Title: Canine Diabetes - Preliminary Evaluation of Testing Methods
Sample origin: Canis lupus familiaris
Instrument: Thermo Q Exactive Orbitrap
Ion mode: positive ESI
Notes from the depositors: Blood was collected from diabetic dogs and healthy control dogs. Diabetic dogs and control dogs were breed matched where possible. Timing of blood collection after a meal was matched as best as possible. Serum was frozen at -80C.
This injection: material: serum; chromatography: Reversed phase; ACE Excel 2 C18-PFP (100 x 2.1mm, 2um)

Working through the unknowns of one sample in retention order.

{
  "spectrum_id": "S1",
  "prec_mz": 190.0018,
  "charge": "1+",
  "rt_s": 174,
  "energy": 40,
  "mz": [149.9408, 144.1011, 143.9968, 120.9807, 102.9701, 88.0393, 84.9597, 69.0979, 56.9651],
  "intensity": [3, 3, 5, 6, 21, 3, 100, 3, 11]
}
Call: Reads as inorganic or metal-containing ion. Confidence 0.80.

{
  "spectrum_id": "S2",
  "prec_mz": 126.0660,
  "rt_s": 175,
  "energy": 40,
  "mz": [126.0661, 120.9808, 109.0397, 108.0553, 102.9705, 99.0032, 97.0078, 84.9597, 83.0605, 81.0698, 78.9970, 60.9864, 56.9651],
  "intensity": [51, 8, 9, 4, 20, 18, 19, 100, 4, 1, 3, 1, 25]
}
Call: Tentative composition C5H8N3O+. Some main peaks are unassigned, so the spectrum may be mixed. The spectrum may be mixed.

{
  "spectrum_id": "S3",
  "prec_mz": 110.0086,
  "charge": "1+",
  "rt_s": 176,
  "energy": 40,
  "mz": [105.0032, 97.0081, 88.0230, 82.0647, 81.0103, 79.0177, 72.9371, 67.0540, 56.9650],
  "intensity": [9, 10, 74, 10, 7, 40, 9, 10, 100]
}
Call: Not annotated.

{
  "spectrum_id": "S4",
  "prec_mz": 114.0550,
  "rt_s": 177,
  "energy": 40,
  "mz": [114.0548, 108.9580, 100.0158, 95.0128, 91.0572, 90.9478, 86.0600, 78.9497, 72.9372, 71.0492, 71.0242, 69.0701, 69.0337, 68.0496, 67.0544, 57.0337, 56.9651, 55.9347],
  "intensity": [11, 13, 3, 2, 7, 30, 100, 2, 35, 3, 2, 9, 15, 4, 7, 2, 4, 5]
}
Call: Likely formula C5H7NO2 ([M+H]+, ion C5H8NO2+). Confidence 0.79. The spectrum may be mixed.
Candidates, with the chance of each: Glutarimide, O=C1CCCC(=O)N1 as [M+H]+: 0.20; 3-methyl-1H-pyrrole-2,5-diol, Cc1cc(O)[nH]c1O as [M+H]+: 0.07; 5-aminolevulinic acid, NCC(=O)CCC(=O)O as [M+H-H2O]+: 0.04; other: 0.69
Peaks: 68.0496 C4H6N+ (loss of CH2O2); 69.0337 C4H5O+ (loss of CH3NO); 86.0600 C4H8NO+ (loss of CO); 114.0548 C5H8NO2+ (precursor)

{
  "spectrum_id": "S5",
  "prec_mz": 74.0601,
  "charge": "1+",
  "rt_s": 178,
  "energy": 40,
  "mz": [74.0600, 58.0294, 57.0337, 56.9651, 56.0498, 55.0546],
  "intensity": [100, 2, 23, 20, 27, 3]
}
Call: Likely formula C3H7NO ([M+H]+, ion C3H8NO+). Confidence 0.98.
Candidates for C3H7NO [M+H]+, with the chance of each: Aminoacetone, CC(=O)CN: 0.43; Propanamide, CCC(N)=O: 0.04; 3-Aminopropanal, NCCC=O: 0.03; other: 0.50
Peaks: 56.0498 C3H6N+ (loss of H2O); 57.0337 C3H5O+ (loss of NH3); 58.0294 C2H4NO+ (loss of CH4); 74.0600 C3H8NO+ (precursor)

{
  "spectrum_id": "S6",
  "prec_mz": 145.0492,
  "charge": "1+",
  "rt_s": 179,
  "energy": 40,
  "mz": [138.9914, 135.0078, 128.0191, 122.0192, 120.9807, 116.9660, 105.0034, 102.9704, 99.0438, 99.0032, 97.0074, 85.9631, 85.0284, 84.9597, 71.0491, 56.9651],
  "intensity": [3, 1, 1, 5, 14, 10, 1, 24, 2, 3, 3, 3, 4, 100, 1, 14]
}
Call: Tentative composition C6H9O4+. Some main peaks are unassigned, so the spectrum may be mixed. The spectrum may be mixed.

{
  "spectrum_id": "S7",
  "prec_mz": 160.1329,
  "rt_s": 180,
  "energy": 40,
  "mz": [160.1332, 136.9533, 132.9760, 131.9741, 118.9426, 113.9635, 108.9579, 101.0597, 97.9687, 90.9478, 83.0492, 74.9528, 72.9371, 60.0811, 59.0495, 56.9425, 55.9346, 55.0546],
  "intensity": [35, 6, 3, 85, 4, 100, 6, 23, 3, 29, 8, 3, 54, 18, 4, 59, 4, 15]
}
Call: Tentative composition C8H18NO2+. Some main peaks are unassigned, so the spectrum may be mixed. The spectrum may be mixed.

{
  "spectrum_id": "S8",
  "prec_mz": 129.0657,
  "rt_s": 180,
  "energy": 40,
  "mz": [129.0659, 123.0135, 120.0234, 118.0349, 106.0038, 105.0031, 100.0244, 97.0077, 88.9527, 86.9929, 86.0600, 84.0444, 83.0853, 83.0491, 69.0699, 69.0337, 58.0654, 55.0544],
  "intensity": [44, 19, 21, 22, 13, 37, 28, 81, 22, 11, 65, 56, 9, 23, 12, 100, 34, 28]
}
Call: Tentatively 5,6-dihydro thymine, CC1CNC(=O)NC1=O or a related isomer (C5H8N2O2, [M+H]+).

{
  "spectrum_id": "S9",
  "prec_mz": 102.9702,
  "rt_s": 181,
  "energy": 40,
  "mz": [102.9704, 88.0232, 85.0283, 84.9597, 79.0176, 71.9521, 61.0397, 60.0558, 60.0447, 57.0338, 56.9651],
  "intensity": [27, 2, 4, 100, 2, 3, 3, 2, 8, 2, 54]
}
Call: Precursor loses H2O to 84.9597, CH2O2 to 56.9651.

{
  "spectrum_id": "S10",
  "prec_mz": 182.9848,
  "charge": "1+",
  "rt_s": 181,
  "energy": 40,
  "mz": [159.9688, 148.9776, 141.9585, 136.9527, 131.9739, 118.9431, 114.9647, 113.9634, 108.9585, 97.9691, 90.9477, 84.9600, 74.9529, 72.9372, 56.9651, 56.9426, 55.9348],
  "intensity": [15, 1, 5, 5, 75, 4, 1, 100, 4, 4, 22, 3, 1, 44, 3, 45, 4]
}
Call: Reads as inorganic or metal-containing ion. Confidence 0.80.

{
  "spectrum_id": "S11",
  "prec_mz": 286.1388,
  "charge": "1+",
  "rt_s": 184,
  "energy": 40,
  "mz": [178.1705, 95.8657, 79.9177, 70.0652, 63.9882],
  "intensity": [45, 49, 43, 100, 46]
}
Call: Tentative composition C12H20N3O5+. This scan alone may not settle the call. Some main peaks are unassigned, so the spectrum may be mixed.

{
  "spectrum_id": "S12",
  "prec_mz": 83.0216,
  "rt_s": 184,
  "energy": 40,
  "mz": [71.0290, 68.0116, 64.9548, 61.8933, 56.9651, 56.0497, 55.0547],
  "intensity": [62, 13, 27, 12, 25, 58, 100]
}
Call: Tentative composition CH4N2NaO+. Some main peaks are unassigned, so the spectrum may be mixed.

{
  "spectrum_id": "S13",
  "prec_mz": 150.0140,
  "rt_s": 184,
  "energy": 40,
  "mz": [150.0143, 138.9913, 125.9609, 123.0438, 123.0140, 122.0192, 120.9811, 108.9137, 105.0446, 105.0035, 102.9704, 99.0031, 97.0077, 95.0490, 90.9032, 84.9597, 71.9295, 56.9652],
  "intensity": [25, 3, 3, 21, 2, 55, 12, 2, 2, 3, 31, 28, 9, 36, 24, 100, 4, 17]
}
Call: Reads as inorganic or metal-containing ion. Confidence 0.80.

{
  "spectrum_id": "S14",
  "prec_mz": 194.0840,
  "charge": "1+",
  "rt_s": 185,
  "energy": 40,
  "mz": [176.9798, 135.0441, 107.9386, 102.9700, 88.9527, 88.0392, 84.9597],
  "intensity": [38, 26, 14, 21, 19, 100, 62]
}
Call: Tentative composition C7H16NO3S+. This scan alone may not settle the call. Some main peaks are unassigned, so the spectrum may be mixed.

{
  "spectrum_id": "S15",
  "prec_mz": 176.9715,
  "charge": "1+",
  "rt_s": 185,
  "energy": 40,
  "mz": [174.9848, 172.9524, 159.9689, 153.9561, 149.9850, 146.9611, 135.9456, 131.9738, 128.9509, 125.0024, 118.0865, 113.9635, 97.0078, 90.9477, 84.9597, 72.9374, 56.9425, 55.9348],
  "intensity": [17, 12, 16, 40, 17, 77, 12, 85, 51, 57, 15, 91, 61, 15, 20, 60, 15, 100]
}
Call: Reads as inorganic or metal-containing ion. Confidence 0.80. The spectrum may be mixed.
